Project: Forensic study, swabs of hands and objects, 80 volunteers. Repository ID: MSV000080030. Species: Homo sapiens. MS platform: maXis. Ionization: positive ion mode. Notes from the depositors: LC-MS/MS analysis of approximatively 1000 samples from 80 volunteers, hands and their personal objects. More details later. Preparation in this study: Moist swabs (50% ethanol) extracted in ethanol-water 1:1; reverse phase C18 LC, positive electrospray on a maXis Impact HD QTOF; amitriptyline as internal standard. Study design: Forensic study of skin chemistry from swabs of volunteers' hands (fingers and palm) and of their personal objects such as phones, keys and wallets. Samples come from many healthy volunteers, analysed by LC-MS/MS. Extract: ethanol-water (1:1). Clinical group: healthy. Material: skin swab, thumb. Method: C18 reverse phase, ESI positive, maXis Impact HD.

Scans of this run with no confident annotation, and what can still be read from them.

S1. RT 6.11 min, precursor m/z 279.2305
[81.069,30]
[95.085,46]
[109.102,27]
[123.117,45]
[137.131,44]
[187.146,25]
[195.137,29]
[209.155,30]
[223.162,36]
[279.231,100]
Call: Composition C18H31O2+; not identified further. Much of the strong signal is not assigned to this ion.

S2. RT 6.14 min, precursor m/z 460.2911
[89.061,7]
[133.085,19] C6H13O3+
[134.090,8]
[195.124,19] C11H17NO2+•
[196.121,5]
[363.311,100] C20H43O5+ (loss of H3NO3S)
[364.312,12]
[365.310,5]
[380.334,16]
[381.343,8]
Call: Ion formula probably C20H46NO8S+. Another ion of the same compound would help confirm this. Confidence 0.71.

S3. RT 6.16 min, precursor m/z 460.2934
[89.060,18] C4H9O2+
[133.085,13] C6H13O3+
[134.088,10]
[177.111,10] C8H17O4+
[363.310,100] C20H43O5+ (loss of H3NO3S)
[364.315,23]
[371.159,11]
[380.339,29]
[381.330,15]
[385.299,10]
Call: Tentatively CCCCCCCCCCCCOCCOCCOCCOCCOS(=O)(=O)O or a related isomer (C20H42O8S, [M+NH4]+). Likely class: Organic sulfuric acids and derivatives. This scan alone may not settle the call. Confidence 0.54.
Possible structures for C20H42O8S [M+NH4]+ (probability): CCCCCCCCCCCCOCCOCCOCCOCCOS(=O)(=O)O, p=54%; none of these, p=46%

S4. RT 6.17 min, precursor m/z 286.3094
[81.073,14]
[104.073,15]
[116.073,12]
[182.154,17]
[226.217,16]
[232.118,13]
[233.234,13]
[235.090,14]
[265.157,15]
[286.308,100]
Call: Ion formula probably C18H40NO+. This scan alone may not settle the call. Much of the strong signal is not assigned to this ion.

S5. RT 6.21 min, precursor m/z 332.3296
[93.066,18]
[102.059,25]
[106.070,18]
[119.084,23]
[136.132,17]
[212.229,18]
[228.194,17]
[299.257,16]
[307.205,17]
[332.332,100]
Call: Ion formula probably C23H42N+. This scan alone may not settle the call. Much of the strong signal is not assigned to this ion.

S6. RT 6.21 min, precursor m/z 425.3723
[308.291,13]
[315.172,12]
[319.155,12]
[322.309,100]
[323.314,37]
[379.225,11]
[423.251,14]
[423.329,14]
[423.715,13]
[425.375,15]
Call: Composition C25H49N2O3+; not identified further. This scan alone may not settle the call. Much of the strong signal is not assigned to this ion.

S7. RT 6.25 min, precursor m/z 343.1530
[105.033,21] C7H5O+
[163.075,100] C10H11O2+ (loss of C10H12O3)
[164.078,20]
Call: Ion formula probably C20H23O5+. This scan alone may not settle the call. Confidence 0.78.

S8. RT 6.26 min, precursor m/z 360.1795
[105.033,16] C7H5O+
[106.048,5]
[163.075,100] C10H11O2+ (loss of C10H15NO3)
[164.079,17]
[344.160,3]
Call: Composition C20H26NO5+; not identified further. This scan alone may not settle the call. Confidence 0.94.

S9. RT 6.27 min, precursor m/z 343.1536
[105.034,31] C7H5O+
[106.035,3]
[163.075,100] C10H11O2+ (loss of C10H12O3)
[164.080,17]
[165.081,3]
Call: Ion formula probably C20H23O5+. This scan alone may not settle the call. Confidence 0.78.

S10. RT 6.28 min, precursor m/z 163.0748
[91.054,11] C7H7+ (loss of C3H4O2)
[104.975,4]
[105.032,53] C7H5O+ (loss of C3H6O)
[106.038,27]
[107.117,11]
[143.953,10]
[163.074,100] precursor
Call: Ion C10H11O2+, likely [M+H]+ of C10H10O2; structure open. This scan alone may not settle the call. Confidence 0.90.
Possible structures for C10H10O2 [M+H]+ (probability): Benzoylacetone, CC(=O)CC(=O)c1ccccc1, p=37%; Allyl benzoate, C=CCOC(=O)c1ccccc1, p=12%; 3-methyl-2,4-benzodioxepine, CC1OC=c2ccccc2=CO1, p=9%; none of these, p=42%

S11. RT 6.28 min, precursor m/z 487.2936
[89.060,12] C4H9O2+
[133.085,39] C6H13O3+
[134.088,8]
[177.113,15] C8H17O4+
[239.148,16] C10H23O6+
[257.247,17] C16H33O2+
[301.269,8]
[407.336,100] C22H47O6+ (loss of SO3)
[407.418,10]
[408.340,40]
Call: [M+H]+ of C22H46O9S; probably C12-alkyl-5-ethoxy-sulfate, CCCCCCCCCCCCOCCOCCOCCOCCOCCOS(=O)(=O)O or a near isomer. Likely class: Organic sulfuric acids and derivatives. Confidence 0.71.
Possible structures for C22H46O9S [M+H]+ (probability): C12-alkyl-5-ethoxy-sulfate, CCCCCCCCCCCCOCCOCCOCCOCCOCCOS(=O)(=O)O, p=71%; none of these, p=29%

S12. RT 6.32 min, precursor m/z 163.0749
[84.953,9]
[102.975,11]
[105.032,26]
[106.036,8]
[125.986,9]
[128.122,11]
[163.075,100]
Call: Ion C10H11O2+, likely [M+H]+ of C10H10O2; structure open.

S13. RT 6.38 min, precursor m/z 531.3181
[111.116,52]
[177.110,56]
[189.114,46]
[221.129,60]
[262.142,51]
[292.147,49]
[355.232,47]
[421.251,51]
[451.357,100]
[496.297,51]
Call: Ion formula probably C24H51O10S+. This scan alone may not settle the call. Much of the strong signal is not assigned to this ion.

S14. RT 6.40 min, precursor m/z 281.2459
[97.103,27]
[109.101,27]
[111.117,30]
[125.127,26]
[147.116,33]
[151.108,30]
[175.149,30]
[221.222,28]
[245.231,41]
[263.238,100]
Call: Composition C18H33O2+; not identified further. Much of the strong signal is not assigned to this ion.

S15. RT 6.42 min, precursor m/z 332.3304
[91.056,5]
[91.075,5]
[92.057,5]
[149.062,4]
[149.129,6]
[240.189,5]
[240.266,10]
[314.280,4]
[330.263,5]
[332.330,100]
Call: Ion formula probably C23H42N+.

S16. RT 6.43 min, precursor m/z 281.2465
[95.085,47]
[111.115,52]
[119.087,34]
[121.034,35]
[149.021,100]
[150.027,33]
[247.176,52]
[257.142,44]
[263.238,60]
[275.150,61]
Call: Low-mass fragments fit 95.085 C7H11+. No confident formula. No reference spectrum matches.

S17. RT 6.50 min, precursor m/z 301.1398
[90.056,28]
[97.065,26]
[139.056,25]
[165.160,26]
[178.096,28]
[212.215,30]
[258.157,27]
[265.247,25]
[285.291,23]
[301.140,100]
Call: Ion formula probably C16H22NaO4+. Another ion of the same compound would help confirm this. Much of the strong signal is not assigned to this ion.

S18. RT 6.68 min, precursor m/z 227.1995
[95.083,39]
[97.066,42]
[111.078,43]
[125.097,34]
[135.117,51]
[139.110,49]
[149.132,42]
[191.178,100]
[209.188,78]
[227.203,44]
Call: Composition C14H27O2+; not identified further. Much of the strong signal is not assigned to this ion.

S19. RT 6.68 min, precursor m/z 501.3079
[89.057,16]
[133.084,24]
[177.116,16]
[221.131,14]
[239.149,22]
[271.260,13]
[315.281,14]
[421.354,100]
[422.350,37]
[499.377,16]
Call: Mass differences fit SO3 to 421.354. No confident formula. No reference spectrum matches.

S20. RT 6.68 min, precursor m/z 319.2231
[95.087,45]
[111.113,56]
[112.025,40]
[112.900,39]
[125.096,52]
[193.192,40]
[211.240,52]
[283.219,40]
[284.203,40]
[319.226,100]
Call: Composition C18H32NaO3+; not identified further. Another ion of the same compound would help confirm this. Much of the strong signal is not assigned to this ion.

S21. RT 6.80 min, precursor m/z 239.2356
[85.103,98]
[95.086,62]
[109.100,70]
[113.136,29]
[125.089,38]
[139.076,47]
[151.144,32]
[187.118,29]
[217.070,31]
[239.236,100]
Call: Ion C16H31O+, likely [M+H]+ of C16H30O; structure open. Much of the strong signal is not assigned to this ion.

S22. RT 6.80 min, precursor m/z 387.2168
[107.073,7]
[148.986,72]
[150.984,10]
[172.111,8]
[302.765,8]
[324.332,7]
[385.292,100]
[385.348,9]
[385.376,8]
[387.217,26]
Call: Low-mass fragments fit 172.111 C12H14N+. No confident formula. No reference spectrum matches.

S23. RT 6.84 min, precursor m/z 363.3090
[83.089,12]
[89.060,44]
[95.087,11]
[99.119,10]
[107.070,13] C4H11O3+
[133.085,46]
[177.111,10]
[195.122,61] C8H19O5+ (loss of C12H24)
[239.238,52]
[363.309,100] precursor
Call: Tentatively 3,6,9,12-Tetraoxatetracosan-1-ol, CCCCCCCCCCCCOCCOCCOCCOCCO or a related isomer (C20H42O5, [M+H]+). Likely class: Organooxygen compounds. Confidence 0.69.
Possible structures for C20H42O5 [M+H]+ (probability): 3,6,9,12-Tetraoxatetracosan-1-ol, CCCCCCCCCCCCOCCOCCOCCOCCO, p=21%; 2-[2-[2-[2-(3-ethyldecoxy)ethoxy]ethoxy]ethoxy]ethanol, CCCCCCCC(CC)CCOCCOCCOCCOCCO, p=4%; 2-[2-[2-[2-(4-methylundecoxy)ethoxy]ethoxy]ethoxy]ethanol, CCCCCCCC(C)CCCOCCOCCOCCOCCO, p=3%; none of these, p=72%

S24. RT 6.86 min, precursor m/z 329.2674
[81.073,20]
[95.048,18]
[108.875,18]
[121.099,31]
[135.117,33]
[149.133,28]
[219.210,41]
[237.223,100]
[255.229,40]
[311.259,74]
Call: Composition C19H37O4+; not identified further.

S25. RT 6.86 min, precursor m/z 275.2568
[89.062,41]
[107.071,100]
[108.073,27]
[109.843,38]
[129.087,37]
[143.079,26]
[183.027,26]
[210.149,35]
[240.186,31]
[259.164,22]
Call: Ion formula probably C16H35O3+. Much of the strong signal is not assigned to this ion.

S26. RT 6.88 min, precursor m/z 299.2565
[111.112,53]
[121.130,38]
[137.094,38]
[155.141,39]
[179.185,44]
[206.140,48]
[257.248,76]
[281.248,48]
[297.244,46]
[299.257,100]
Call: Composition C18H35O3+; not identified further. Much of the strong signal is not assigned to this ion.

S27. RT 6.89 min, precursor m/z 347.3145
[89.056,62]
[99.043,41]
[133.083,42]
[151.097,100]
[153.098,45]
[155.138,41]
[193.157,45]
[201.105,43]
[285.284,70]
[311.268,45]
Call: Ion formula probably C20H43O4+. This scan alone may not settle the call. Much of the strong signal is not assigned to this ion.

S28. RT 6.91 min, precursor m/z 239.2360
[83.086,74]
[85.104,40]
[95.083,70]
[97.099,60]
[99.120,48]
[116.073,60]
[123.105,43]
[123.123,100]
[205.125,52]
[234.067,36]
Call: Ion formula probably C16H31O+. Much of the strong signal is not assigned to this ion.

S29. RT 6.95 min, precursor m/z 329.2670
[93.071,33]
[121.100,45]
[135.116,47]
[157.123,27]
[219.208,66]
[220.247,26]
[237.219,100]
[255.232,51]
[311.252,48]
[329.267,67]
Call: Probably MG 16:1, C19H36O4, as [M+H]+.

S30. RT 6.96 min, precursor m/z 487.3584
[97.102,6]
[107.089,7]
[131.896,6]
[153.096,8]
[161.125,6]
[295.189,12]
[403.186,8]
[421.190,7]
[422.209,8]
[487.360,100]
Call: Ion formula probably C25H52NaO7+. Another ion of the same compound would help confirm this.
